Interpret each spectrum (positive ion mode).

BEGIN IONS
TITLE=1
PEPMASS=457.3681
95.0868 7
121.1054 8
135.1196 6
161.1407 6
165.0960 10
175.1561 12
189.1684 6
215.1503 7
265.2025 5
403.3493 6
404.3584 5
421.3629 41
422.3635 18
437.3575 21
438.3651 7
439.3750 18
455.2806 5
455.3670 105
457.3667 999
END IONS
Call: Low-mass fragments fit 161.1407 C6H17N4O+, 95.0868 C7H11+. RT 8.1 min.

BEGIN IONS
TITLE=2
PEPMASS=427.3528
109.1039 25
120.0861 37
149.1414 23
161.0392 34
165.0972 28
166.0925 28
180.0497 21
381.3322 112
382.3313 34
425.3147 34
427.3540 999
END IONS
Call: Losses from the precursor: CH3NO to 382.3313. Low-mass fragments fit 149.1414 C5H17N4O+. RT 8.0 min.

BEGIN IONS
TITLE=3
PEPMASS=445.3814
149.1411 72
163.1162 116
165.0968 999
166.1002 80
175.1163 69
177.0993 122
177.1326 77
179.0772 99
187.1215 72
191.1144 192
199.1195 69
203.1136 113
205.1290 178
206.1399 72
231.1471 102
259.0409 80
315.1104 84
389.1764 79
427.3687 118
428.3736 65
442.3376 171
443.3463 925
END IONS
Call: Losses from the precursor: H2O to 427.3687. Low-mass fragments fit 149.1411 C5H17N4O+. RT 8.3 min.

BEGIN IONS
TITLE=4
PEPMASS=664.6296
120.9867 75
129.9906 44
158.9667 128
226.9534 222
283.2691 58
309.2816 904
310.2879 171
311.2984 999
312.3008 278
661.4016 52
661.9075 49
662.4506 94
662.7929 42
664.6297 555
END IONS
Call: C42H82NO4+; most likely C42H82NO4 as [M]+. No structure assigned. Class: Fatty Acyls. Confidence 0.90. RT 11.5 min.
Fragment ions: 309.2816 C20H37O2+ | 311.2984 C20H39O2+ | 664.6297 C42H82NO4+ precursor
Possible structures for C42H82NO4 [M]+ (probability): CCCCCCCCC=CCCCCCCCC(=O)OCC[N+](C)(C)CCOC(=O)CCCCCCCCCCCCCCCCC (in silico), p=20% | something else, p=80%

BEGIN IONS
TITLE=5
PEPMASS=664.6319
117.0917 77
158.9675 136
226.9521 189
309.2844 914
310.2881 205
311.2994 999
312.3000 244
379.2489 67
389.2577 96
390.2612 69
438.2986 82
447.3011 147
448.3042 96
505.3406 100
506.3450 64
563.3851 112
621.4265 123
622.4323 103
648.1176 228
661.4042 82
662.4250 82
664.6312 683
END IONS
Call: Tentative composition C42H82NO4+. A better scan would help confirm this. Much of the strong signal is not assigned to this ion. RT 11.1 min.

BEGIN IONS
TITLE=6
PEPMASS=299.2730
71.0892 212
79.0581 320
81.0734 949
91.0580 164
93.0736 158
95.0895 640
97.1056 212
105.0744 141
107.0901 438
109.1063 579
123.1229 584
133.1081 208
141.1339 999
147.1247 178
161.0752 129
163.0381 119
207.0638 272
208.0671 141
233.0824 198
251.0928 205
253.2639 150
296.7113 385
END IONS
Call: No annotation. RT 7.3 min.

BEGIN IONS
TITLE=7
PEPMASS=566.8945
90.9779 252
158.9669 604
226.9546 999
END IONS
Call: Likely inorganic or metal-containing ion. Confidence 0.80. RT 11.3 min.

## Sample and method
Source: Homo sapiens
MS platform: impact
Extract: methanol-water (1:1)
Clinical group: healthy
Material: feces
Method: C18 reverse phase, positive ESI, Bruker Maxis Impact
Project: SEED Grants - - Fecal
Tags: GNPS, SEED Grants, Metabolomics, Fecal
